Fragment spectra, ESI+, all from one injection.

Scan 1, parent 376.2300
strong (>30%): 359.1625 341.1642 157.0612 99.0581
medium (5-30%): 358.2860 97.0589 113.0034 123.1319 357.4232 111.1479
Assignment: Small ions: 157.0612 C6H9N2O3+. RT = 1.3 min

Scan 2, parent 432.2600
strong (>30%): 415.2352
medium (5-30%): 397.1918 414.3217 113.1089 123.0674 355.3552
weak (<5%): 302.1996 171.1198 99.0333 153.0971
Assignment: Tentative composition C22H34N5O4+. Estimated probability 0.52. RT = 2.1 min.
Peak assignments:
- 123.0674 = C5H7N4+
- 415.2352 = C22H31N4O4+ (loss of NH3)

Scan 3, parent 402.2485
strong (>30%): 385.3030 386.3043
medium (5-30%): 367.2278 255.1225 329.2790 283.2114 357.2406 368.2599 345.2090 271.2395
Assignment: Unassigned. RT = 0.6 min

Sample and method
Species: Homo sapiens
Instrument: LTQ Orbitrap Velos
Preparation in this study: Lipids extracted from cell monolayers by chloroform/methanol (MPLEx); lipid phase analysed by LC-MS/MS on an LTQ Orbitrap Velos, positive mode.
This injection: time: 72 h; extract: chloroform/methanol lipid phase (MPLEx); material: hepatocarcinoma cell line cells; treatment: Ebola virus infection; method: lipidomics LC-MS/MS positive mode, LTQ Orbitrap Velos
Project: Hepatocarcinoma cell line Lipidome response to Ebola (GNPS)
Tags: omics, lipidomics, Ebola
